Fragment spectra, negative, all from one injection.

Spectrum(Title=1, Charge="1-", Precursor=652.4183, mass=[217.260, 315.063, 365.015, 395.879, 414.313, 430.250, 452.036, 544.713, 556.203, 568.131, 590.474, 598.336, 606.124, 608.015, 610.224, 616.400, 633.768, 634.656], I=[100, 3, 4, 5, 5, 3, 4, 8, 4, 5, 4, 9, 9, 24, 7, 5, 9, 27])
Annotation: Best ion formula, uncertain: C32H63NO10P-. Some main peaks are unassigned, so the spectrum may be mixed. Retention time: 90.2 min. Energy setting: 35.

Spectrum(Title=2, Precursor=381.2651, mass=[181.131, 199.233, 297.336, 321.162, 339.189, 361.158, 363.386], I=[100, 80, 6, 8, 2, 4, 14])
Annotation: Best ion formula, uncertain: C22H37O5-. This scan alone may not settle the call. Some main peaks are unassigned, so the spectrum may be mixed. Retention time: 90.2 min. Energy setting: 35.

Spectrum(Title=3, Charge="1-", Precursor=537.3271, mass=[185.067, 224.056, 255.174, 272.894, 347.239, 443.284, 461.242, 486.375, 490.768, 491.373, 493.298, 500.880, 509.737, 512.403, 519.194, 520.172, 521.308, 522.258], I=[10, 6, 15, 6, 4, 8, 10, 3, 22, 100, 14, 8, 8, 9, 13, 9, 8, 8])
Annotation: Best ion formula, uncertain: C26H49O11-. This scan alone may not settle the call. Some main peaks are unassigned, so the spectrum may be mixed. Retention time: 90.1 min. Energy setting: 35.

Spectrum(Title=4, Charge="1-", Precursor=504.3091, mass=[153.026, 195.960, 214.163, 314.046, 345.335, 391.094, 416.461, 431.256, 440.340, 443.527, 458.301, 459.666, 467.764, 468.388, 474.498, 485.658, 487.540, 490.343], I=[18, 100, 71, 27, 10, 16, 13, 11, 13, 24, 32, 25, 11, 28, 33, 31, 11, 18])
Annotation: Best ion formula, uncertain: C25H47NO7P-. Some main peaks are unassigned, so the spectrum may be mixed. Retention time: 90.1 min. Energy setting: 35.

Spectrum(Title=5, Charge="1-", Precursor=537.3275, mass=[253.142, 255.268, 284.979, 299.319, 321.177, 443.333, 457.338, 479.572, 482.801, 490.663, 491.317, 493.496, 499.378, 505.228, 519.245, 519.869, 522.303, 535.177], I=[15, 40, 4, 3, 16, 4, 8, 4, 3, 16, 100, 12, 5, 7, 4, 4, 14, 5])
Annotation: Best ion formula, uncertain: C26H49O11-. Retention time: 90.1 min. Energy setting: 35.

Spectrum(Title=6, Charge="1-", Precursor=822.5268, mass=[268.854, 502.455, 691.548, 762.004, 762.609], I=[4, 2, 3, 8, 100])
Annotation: Ion formula C43H78NNaO10P-; adduct and structure open. This ion alone may not settle the call. Some main peaks are unassigned, so the spectrum may be mixed. Retention time: 90.1 min. Energy setting: 35.

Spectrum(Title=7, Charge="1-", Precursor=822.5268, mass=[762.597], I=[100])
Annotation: Ion formula C43H78NNaO10P-; adduct and structure open. This ion alone may not settle the call. Some main peaks are unassigned, so the spectrum may be mixed. Retention time: 90.1 min. Energy setting: 35.

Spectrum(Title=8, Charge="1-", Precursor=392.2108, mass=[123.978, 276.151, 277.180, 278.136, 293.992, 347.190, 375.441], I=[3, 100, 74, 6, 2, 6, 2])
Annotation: Formula candidates: C20H31N3O3P-, score 0.48. Retention time: 90.2 min. Energy setting: 35.

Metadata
Listed for the study as a whole: Petroselinum crispum, blank sample
Acquired on: LTQ-FT (Thermo Fisher Scientific)
Run details: treatment: cultivation shelf grown; organism: Petroselinum crispum; tissue: shoot; cultivar: Paramount
Data set: LC-MS analysis of parsley
Repository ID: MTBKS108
